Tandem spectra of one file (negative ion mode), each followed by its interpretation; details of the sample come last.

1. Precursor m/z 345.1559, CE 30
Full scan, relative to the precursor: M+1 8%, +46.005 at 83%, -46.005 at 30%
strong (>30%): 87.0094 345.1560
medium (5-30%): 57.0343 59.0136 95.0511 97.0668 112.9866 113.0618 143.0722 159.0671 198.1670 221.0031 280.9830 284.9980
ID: Ion formula probably C16H25O8-. This spectrum alone may not be enough to confirm it. (p = 0.67). It comes off at 14.4 min.
Peak assignments: 57.0343: C3H5O- | 59.0136: C2H3O2- | 87.0094: C3H3O3- | 95.0511: C6H7O- | 97.0668: C6H9O- | 113.0618: C6H9O2- | 143.0722: C7H11O3- | 159.0671: C7H11O4- loss of C9H14O4 | 345.1560: precursor

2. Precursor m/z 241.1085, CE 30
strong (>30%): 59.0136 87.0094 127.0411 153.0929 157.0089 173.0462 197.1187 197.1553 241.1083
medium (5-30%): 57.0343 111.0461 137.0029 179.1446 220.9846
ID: Ion formula probably C12H17O5-. Another ion of the same compound would help confirm this. (p = 0.74) The spectrum may be mixed. It comes off at 14.4 min.
Peak assignments: 57.0343: C3H5O- loss of C9H12O4 | 59.0136: C2H3O2- loss of C10H14O3 | 87.0094: C3H3O3- loss of C9H14O2 | 111.0461: C6H7O2- loss of C6H10O3 | 127.0411: C6H7O3- loss of C6H10O2 | 153.0929: C9H13O2- loss of C3H4O3 | 173.0462: C7H9O5- loss of C5H8 | 197.1187: C11H17O3- loss of CO2 | 241.1083: precursor

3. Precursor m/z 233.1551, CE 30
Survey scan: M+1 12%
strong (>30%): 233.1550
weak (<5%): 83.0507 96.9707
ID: Ion formula probably C15H21O2-. (p = 0.64). It comes off at 14.4 min.
Peak assignments: 83.0507: C5H7O- loss of C10H14O | 233.1550: precursor

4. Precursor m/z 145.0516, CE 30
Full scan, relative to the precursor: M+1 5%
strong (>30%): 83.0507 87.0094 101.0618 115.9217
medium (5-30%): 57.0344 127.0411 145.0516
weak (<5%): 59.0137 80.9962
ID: Ion formula probably C6H9O4-. (p = 0.90). It comes off at 14.5 min.
Peak assignments: 57.0344: C3H5O- loss of C3H4O3 | 83.0507: C5H7O- loss of CH2O3 | 87.0094: C3H3O3- loss of C3H6O | 101.0618: C5H9O2- loss of CO2 | 127.0411: C6H7O3- loss of H2O | 145.0516: precursor

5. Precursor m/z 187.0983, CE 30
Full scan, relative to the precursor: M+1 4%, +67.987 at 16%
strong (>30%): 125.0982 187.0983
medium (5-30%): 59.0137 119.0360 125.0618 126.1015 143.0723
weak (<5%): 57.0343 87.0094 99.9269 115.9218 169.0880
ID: Ion formula probably C9H15O4-. This spectrum alone may not be enough to confirm it. (p = 0.71). It comes off at 14.5 min.
Peak assignments: 59.0137: C2H3O2- loss of C7H12O2 | 119.0360: C4H7O4- loss of C5H8 | 125.0618: C7H9O2- loss of C2H6O2 | 125.0982: C8H13O- loss of CH2O3 | 143.0723: C7H11O3- loss of C2H4O | 169.0880: C9H13O3- loss of H2O | 187.0983: precursor

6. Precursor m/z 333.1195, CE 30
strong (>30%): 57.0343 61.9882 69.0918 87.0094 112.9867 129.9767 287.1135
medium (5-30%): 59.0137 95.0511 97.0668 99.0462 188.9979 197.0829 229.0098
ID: Ion formula probably C14H21O9-. Another ion of the same compound would help confirm this. The spectrum may be mixed. It comes off at 14.5 min.

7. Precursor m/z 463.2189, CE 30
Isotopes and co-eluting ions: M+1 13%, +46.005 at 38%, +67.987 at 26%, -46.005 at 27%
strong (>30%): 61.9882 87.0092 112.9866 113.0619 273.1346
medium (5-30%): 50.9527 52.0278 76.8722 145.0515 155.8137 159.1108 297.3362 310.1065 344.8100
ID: Ion formula probably C21H35O11-. Much of the strong signal is not assigned to this ion. It comes off at 14.5 min.

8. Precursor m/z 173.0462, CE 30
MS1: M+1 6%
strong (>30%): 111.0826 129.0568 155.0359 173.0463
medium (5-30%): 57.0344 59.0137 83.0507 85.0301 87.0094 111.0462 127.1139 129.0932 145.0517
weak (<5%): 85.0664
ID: Composition C7H9O5-; not identified further. (p = 0.91). It comes off at 14.5 min.
Peak assignments: 57.0344: C3H5O- loss of C4H4O4 | 59.0137: C2H3O2- loss of C5H6O3 | 83.0507: C5H7O- loss of C2H2O4 | 85.0301: C4H5O2- loss of C3H4O3 | 85.0664: C5H9O- loss of C2O4 | 87.0094: C3H3O3- loss of C4H6O2 | 111.0462: C6H7O2- loss of CH2O3 | 129.0568: C6H9O3- loss of CO2 | 145.0517: C6H9O4- loss of CO | 155.0359: C7H7O4- loss of H2O | 173.0463: precursor

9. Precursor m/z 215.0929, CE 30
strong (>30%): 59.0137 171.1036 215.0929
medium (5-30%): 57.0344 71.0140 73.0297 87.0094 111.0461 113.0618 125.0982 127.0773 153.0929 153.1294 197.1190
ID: Ion formula probably C10H15O5-. (p = 0.84) The spectrum may be mixed. It comes off at 14.5 min.
Peak assignments: 57.0344: C3H5O- loss of C7H10O4 | 59.0137: C2H3O2- loss of C8H12O3 | 71.0140: C3H3O2- loss of C7H12O3 | 73.0297: C3H5O2- loss of C7H10O3 | 87.0094: C3H3O3- loss of C7H12O2 | 111.0461: C6H7O2- loss of C4H8O3 | 113.0618: C6H9O2- loss of C4H6O3 | 125.0982: C8H13O- loss of C2H2O4 | 127.0773: C7H11O2- loss of C3H4O3 | 153.0929: C9H13O2- loss of CH2O3 | 171.1036: C9H15O3- loss of CO2 | 215.0929: precursor

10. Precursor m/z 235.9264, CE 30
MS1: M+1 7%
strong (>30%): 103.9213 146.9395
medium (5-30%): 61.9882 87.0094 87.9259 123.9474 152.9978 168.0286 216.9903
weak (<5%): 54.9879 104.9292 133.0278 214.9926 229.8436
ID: Reads as inorganic or metal-containing ion. (p = 0.80). It comes off at 14.5 min.

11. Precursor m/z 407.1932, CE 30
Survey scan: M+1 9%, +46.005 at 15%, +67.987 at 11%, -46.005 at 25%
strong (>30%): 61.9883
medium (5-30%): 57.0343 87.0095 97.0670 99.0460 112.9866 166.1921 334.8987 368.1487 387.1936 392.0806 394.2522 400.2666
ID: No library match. Candidate ion formulas, none certain: C19H27N4O6-, score 0.30. By mass alone: 99.0460 C5H7O2-, 87.0095 C3H3O3-, 57.0343 C3H5O-. It comes off at 14.5 min.

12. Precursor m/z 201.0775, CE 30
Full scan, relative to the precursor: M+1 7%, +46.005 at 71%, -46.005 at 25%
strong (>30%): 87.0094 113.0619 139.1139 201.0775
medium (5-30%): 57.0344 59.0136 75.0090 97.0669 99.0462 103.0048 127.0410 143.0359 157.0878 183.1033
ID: Ion formula probably C9H13O5-. (p = 0.85). It comes off at 14.6 min.
Peak assignments: 57.0344: C3H5O- loss of C6H8O4 | 59.0136: C2H3O2- loss of C7H10O3 | 75.0090: C2H3O3- loss of C7H10O2 | 87.0094: C3H3O3- loss of C6H10O2 | 97.0669: C6H9O- loss of C3H4O4 | 99.0462: C5H7O2- loss of C4H6O3 | 103.0048: C3H3O4- loss of C6H10O | 113.0619: C6H9O2- loss of C3H4O3 | 127.0410: C6H7O3- loss of C3H6O2 | 143.0359: C6H7O4- loss of C3H6O | 157.0878: C8H13O3- loss of CO2 | 201.0775: precursor

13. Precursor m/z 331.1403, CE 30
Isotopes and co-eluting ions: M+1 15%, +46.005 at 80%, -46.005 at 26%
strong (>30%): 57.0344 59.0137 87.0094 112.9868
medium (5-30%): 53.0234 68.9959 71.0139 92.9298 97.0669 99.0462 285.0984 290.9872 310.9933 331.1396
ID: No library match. No confident formula. Losses from the precursor: C2H6O to 285.0984. By mass alone: 87.0094 C3H3O3-, 71.0139 C3H3O2-, 59.0137 C2H3O2-, 57.0344 C3H5O-. It comes off at 14.6 min.

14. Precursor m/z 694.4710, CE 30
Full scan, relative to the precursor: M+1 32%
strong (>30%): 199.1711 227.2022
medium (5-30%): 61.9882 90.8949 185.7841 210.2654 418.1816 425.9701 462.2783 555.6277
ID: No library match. Candidate ion formulas, none certain: C42H64NO7-, score 0.24. It comes off at 14.6 min.

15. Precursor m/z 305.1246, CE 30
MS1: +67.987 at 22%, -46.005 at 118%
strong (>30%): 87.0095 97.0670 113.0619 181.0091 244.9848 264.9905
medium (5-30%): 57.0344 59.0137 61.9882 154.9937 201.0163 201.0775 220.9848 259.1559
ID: Ion formula probably C13H21O8-. Another ion of the same compound would help confirm this. It comes off at 14.6 min.

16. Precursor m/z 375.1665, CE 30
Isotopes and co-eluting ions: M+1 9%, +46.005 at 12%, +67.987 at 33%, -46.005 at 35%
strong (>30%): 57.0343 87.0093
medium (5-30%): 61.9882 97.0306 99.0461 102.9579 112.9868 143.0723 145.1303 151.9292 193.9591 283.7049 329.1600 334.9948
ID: Ion formula probably C17H27O9-. Another ion of the same compound would help confirm this. Much of the strong signal is not assigned to this ion. It comes off at 14.7 min.

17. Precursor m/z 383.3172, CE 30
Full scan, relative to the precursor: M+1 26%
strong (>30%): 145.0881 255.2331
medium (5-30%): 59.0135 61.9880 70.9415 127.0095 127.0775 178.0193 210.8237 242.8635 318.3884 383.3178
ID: Ion formula probably C23H43O4-. Another ion of the same compound would help confirm this. (p = 0.65). It comes off at 14.7 min.
Peak assignments: 59.0135: C2H3O2- | 127.0775: C7H11O2- | 145.0881: C7H13O3- | 255.2331: C16H31O2- loss of C7H12O2 | 383.3178: precursor

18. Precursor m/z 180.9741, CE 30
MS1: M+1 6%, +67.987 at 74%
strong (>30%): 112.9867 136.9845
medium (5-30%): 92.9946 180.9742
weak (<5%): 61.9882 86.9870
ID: Reads as inorganic or metal-containing ion. (p = 0.80). It comes off at 14.7 min.

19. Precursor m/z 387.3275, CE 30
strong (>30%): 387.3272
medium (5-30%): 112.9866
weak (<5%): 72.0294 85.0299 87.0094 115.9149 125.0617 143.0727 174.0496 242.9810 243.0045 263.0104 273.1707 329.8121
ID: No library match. No confident formula. By mass alone: 125.0617 C7H9O2-, 87.0094 C3H3O3-, 85.0299 C4H5O2-. The spectrum may be mixed. It comes off at 14.7 min.

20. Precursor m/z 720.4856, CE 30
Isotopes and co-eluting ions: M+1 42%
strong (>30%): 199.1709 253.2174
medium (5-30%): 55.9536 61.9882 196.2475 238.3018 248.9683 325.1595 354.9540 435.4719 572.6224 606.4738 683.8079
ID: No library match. Candidate ion formulas, none certain: C44H66NO7-, score 0.68; C37H71NO10P-, score 0.12. If C44H66NO7-: fragments: 325.1595 C24H21O-, 253.2174 C16H29O2-, 199.1709 C12H23O2-. It comes off at 14.7 min.

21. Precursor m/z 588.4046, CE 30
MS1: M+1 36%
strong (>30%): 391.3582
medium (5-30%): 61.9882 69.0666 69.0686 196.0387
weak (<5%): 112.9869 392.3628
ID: Probably LPE 26:2, C31H60NO7P, as [M-H]-. (p = 0.76). It comes off at 14.7 min.
Peak assignments: 196.0387: C5H11NO5P- | 391.3582: C26H47O2- loss of C5H12NO5P

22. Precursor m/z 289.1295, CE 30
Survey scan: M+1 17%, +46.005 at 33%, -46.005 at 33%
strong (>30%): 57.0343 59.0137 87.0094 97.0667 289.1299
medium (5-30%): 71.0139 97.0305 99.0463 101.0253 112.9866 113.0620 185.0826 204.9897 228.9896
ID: Ion formula probably C13H21O7-. (p = 0.72). It comes off at 14.8 min.
Peak assignments: 57.0343: C3H5O- | 59.0137: C2H3O2- | 71.0139: C3H3O2- | 87.0094: C3H3O3- | 97.0305: C5H5O2- loss of C8H16O5 | 97.0667: C6H9O- loss of C7H12O6 | 101.0253: C4H5O3- loss of C9H16O4 | 185.0826: C9H13O4- loss of C4H8O3 | 289.1299: precursor

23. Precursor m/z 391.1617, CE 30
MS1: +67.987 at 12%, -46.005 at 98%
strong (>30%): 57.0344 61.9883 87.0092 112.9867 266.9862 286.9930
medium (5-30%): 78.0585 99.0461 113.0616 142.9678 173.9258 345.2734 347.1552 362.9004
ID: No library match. No confident formula. By mass alone: 113.0616 C6H9O2-, 87.0092 C3H3O3-, 57.0344 C3H5O-. It comes off at 14.8 min.

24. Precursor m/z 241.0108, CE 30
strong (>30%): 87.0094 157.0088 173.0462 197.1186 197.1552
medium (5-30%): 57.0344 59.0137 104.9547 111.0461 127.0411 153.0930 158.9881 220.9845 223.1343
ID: Ion formula probably C6H4F7O2-. This spectrum alone may not be enough to confirm it. Much of the strong signal is not assigned to this ion. The spectrum may be mixed. It comes off at 14.8 min.

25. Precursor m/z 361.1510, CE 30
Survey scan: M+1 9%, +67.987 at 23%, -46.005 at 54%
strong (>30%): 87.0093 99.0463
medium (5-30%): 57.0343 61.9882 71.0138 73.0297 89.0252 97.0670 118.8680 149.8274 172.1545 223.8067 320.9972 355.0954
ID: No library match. No confident formula. By mass alone: 89.0252 C3H5O3-, 87.0093 C3H3O3-, 73.0297 C3H5O2-, 71.0138 C3H3O2-, 57.0343 C3H5O-. It comes off at 14.8 min.

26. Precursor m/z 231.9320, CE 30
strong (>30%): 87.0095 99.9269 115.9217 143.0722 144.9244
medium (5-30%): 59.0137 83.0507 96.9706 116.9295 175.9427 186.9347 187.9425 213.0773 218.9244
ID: Reads as inorganic or metal-containing ion. (p = 0.80). It comes off at 14.9 min.

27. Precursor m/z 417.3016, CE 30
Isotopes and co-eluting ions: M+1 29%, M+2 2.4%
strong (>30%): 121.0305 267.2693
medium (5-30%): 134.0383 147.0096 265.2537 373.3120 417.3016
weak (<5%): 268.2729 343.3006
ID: Tentatively 2-octadecoxycarbonylbenzoic acid, CCCCCCCCCCCCCCCCCCOC(=O)c1ccccc1C(=O)O or a related isomer (C26H42O4, [M-H]-). Likely class: Benzene and substituted derivatives. (p = 0.52). It comes off at 14.9 min.
Possible structures for C26H42O4 [M-H]- (probability): 2-octadecoxycarbonylbenzoic acid, CCCCCCCCCCCCCCCCCCOC(=O)c1ccccc1C(=O)O 0.32 | 2-(16-methylheptadecoxycarbonyl)benzoic acid, CC(C)CCCCCCCCCCCCCCCOC(=O)c1ccccc1C(=O)O 0.16 | not listed 0.52
Peak assignments: 121.0305: C7H5O2- | 134.0383: C8H6O2-• | 265.2537: C18H33O- loss of C8H8O3 | 267.2693: C18H35O- loss of C8H6O3 | 373.3120: C25H41O2- loss of CO2 | 417.3016: precursor

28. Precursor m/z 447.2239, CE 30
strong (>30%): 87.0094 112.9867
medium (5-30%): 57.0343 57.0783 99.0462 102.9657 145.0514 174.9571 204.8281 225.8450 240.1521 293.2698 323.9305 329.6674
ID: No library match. No confident formula. By mass alone: 87.0094 C3H3O3-, 57.0343 C3H5O-. The spectrum may be mixed. It comes off at 15.0 min.

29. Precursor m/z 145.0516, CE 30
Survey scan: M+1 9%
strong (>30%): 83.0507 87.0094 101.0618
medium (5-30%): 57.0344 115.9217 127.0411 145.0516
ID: Ion formula probably C6H9O4-. (p = 0.90). It comes off at 15.0 min.
Peak assignments: 57.0344: C3H5O- loss of C3H4O3 | 83.0507: C5H7O- loss of CH2O3 | 87.0094: C3H3O3- loss of C3H6O | 101.0618: C5H9O2- loss of CO2 | 127.0411: C6H7O3- loss of H2O | 145.0516: precursor

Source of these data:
Sample origin: Homo sapiens
MS platform: Thermo Q Exactive Orbitrap
Material: pancreatic cancer cells
Extract: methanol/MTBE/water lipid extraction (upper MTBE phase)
Strain: MiaPaCa-2
Run details: chromatography: Reversed phase; Cadenza CD-C18 HPLC column (3.0 μm) 2.0 mm i.d. x 150 mm length (Imtakt, CD025)
Dataset: The effects of cystine limitation stress adaptation (CLSA) to lipidomics changes in pancreatic cancer cells
